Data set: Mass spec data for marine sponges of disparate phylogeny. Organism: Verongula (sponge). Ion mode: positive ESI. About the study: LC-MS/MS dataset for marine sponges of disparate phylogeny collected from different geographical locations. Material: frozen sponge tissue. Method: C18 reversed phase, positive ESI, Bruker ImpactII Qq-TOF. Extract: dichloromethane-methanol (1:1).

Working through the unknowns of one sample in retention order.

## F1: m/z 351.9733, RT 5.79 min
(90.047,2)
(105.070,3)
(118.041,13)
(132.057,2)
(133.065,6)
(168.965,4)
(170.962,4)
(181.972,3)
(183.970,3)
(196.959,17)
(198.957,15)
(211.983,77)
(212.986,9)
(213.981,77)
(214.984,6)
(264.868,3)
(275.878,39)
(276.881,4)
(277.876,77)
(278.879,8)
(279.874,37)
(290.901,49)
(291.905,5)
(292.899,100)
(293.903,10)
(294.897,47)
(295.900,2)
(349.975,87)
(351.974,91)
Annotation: Likely inorganic or metal-containing ion.

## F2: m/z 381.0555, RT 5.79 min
(68.050,2)
(82.053,3)
(95.061,100) [C5H7N2+]
(96.064,5)
(112.087,20) [C5H10N3+]
(138.066,23) [C6H8N3O+]
(198.975,17) [C8H8BrO+]
(200.973,16)
(251.966,2)
(292.881,4)
(294.879,5)
(381.056,99) [C15H18BrN4O3+ (precursor)]
Annotation: Likely COc1ccc(CC(=NO)C(=O)NCCc2c[nH]cn2)cc1Br (C15H17BrN4O3, [M+H]+).
Structure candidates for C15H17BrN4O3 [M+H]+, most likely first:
  COc1ccc(CC(=NO)C(=O)NCCc2c[nH]cn2)cc1Br, p=0.76
  something else, p=0.24

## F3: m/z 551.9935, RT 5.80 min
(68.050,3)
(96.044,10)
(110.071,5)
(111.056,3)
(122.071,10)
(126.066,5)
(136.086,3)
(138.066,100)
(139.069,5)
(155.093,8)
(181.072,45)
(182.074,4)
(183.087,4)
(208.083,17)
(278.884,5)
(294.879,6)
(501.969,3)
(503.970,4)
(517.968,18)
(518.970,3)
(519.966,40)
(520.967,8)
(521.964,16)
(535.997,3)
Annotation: Neutral losses: CH4O to 519.966. Low-mass fragments fit 155.093 C6H11N4O+, 138.066 C6H8N3O+, 122.071 C6H8N3+, 110.071 C5H8N3+.

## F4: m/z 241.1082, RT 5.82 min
(130.065,16) [C9H8N+]
(131.069,2)
(155.060,19) [C10H7N2+ (C3H6N2O lost)]
(156.066,3)
(157.076,39) [C10H9N2+ (C3H4N2O lost)]
(158.079,3)
(167.060,3) [C11H7N2+ (C2H6N2O lost)]
(169.075,2)
(182.071,2)
(184.086,2) [C11H10N3+ (C2H3NO lost)]
(185.071,3) [C11H9N2O+ (C2H4N2 lost)]
(196.087,4) [C12H10N3+ (CH3NO lost)]
(241.108,100) [C13H13N4O+ (precursor)]
Annotation: C13H13N4O+; most likely C13H12N4O as [M+H]+. No structure assigned.
Structure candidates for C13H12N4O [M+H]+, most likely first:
  CN1C(=N)NC(=Cc2c[nH]c3ccccc23)C1=O, p=0.25
  CNc1nc(O)c(C=C2C=Nc3ccccc32)[nH]1, p=0.19
  5-isoquinolin-4-yl-2-methyliminoimidazolidin-4-one, CN=C1NC(=O)C(c2cncc3ccccc23)N1, p=0.07
  CN1C(=N)NC(=O)C1=Cc1c[nH]c2ccccc12, p=0.05
  something else, p=0.44

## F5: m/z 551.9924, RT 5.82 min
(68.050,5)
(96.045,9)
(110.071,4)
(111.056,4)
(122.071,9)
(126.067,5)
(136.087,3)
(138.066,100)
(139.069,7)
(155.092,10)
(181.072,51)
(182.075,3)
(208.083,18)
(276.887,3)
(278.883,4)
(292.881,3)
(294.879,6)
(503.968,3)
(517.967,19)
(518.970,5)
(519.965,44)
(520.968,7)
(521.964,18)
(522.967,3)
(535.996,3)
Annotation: Neutral losses: CH4O to 519.965. Low-mass fragments fit 155.092 C6H11N4O+, 138.066 C6H8N3O+, 122.071 C6H8N3+, 96.045 C5H6NO+.

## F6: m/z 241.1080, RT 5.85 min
(130.065,14) [C9H8N+]
(155.060,19) [C10H7N2+ (C3H6N2O lost)]
(157.076,36) [C10H9N2+ (C3H4N2O lost)]
(158.079,4)
(167.060,3) [C11H7N2+ (C2H6N2O lost)]
(184.086,2) [C11H10N3+ (C2H3NO lost)]
(185.071,3) [C11H9N2O+ (C2H4N2 lost)]
(196.087,4) [C12H10N3+ (CH3NO lost)]
(241.108,100) [C13H13N4O+ (precursor)]
Annotation: C13H13N4O+; most likely C13H12N4O as [M+H]+. No structure assigned.
Structure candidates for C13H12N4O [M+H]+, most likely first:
  CN1C(=N)NC(=Cc2c[nH]c3ccccc23)C1=O, p=0.25
  CNc1nc(O)c(C=C2C=Nc3ccccc32)[nH]1, p=0.19
  5-isoquinolin-4-yl-2-methyliminoimidazolidin-4-one, CN=C1NC(=O)C(c2cncc3ccccc23)N1, p=0.07
  CN1C(=N)NC(=O)C1=Cc1c[nH]c2ccccc12, p=0.05
  something else, p=0.44

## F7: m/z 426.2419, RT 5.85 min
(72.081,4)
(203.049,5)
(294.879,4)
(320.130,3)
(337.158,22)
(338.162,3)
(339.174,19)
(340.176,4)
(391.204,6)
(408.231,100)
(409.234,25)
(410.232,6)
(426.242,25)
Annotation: Neutral losses: H2O to 408.231. Candidate ion formulas, none certain: C22H37NO5P+ 0.82; C23H37ClNO4+ 0.10. Top candidate: [M+H]+ of C22H36NO5P. Assuming C22H37NO5P+: fragment formulas: 408.231 C22H35NO4P+, 391.204 C22H32O4P+, 339.174 C18H28O4P+, 337.158 C18H26O4P+, 72.081 C4H10N+.

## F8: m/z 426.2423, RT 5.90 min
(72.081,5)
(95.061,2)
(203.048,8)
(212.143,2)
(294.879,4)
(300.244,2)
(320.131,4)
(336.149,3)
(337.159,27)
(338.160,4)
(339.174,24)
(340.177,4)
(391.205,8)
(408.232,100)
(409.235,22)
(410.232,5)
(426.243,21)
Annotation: Neutral losses: H2O to 408.232. Low-mass fragments fit 72.081 C4H10N+. Candidate ion formulas, none certain: C21H36N3O4S+ 0.38.

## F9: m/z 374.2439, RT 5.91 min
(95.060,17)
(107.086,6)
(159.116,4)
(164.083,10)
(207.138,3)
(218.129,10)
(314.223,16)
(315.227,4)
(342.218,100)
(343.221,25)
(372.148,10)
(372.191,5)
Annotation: Neutral losses: CH4O to 342.218, C2H4O2 to 314.223. Low-mass fragments fit 107.086 C8H11+, 95.060 C5H7N2+. Candidate ion formulas, none certain: C21H32N3O3+ 0.41.

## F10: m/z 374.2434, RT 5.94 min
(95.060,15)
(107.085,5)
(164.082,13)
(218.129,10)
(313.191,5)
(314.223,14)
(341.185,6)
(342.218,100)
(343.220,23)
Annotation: Neutral losses: CH4O to 342.218, C2H4O2 to 314.223. Low-mass fragments fit 107.085 C8H11+, 95.060 C5H7N2+. Candidate ion formulas, none certain: C21H32N3O3+ 0.19.

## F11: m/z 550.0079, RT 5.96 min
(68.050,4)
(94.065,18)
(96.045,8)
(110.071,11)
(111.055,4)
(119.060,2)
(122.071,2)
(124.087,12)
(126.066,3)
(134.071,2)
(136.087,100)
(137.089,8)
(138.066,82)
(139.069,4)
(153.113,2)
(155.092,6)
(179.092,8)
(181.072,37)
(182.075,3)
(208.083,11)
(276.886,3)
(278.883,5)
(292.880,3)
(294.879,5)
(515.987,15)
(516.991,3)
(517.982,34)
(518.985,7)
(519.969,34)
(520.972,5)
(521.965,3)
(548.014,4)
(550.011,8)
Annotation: Neutral losses: CH4O to 517.982. Low-mass fragments fit 155.092 C6H11N4O+, 138.066 C6H8N3O+, 136.087 C7H10N3+, 124.087 C6H10N3+, 110.071 C5H8N3+, 94.065 C6H8N+.

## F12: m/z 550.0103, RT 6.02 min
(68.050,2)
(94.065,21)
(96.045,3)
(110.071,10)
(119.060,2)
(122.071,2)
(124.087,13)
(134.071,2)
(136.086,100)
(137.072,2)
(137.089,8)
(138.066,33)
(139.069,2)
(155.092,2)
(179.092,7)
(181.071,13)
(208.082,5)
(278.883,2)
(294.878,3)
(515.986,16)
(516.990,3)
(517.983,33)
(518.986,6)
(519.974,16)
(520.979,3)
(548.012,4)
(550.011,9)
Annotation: Neutral losses: CH4O to 517.983. Low-mass fragments fit 138.066 C6H8N3O+, 136.086 C7H10N3+, 124.087 C6H10N3+, 110.071 C5H8N3+, 94.065 C6H8N+.

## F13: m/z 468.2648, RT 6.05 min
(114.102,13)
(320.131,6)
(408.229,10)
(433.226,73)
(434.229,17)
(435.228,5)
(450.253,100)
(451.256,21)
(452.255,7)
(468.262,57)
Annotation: Neutral losses: H2O + NH3 to 433.226. Low-mass fragments fit 114.102 C5H12N3+.

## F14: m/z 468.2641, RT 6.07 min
(114.103,15) [C5H12N3+]
(283.217,6) [C19H27N2+]
(320.132,7)
(325.239,5)
(336.151,5)
(337.157,6) [C23H22NaO+]
(342.264,6)
(362.153,3)
(391.205,6) [C27H28NaO+ (CH7N3O lost)]
(408.231,8) [C27H31NNaO+ (CH4N2O lost)]
(409.234,3)
(433.227,94)
(434.230,24)
(435.226,5)
(450.253,100) [C28H33N3NaO+ (H2O lost)]
(451.256,24)
(452.255,6)
(468.263,63) [C28H35N3NaO2+ (precursor)]
Annotation: Ion formula probably C28H35N3NaO2+. Another ion of the same compound would help confirm this.

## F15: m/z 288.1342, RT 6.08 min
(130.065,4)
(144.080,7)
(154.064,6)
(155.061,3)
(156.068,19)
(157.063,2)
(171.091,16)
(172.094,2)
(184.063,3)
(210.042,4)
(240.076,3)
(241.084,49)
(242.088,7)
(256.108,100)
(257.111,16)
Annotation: Neutral losses: CH4O to 256.108. Candidate ion formulas, none certain: C15H18N3O3+ 0.77. Top candidate: [M+H]+ of C15H17N3O3. Assuming C15H18N3O3+: fragments: 256.108 C14H14N3O2+, 171.091 C11H11N2+, 144.080 C10H10N+, 130.065 C9H8N+.

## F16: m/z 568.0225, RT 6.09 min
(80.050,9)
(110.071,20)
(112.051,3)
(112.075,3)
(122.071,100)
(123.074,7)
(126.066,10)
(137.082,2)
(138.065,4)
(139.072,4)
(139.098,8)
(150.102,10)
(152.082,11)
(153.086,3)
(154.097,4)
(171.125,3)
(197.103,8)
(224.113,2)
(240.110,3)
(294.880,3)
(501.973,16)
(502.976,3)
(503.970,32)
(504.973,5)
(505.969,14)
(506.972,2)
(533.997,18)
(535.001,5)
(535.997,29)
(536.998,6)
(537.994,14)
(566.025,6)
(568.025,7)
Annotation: Neutral losses: CH4O to 535.997. Low-mass fragments fit 152.082 C7H10N3O+, 150.102 C8H12N3+, 139.098 C6H11N4+, 126.066 C5H8N3O+, 122.071 C6H8N3+, 110.071 C5H8N3+, 80.050 C5H6N+. Often a marker: 110.071 (histidine immonium); isomers are possible.
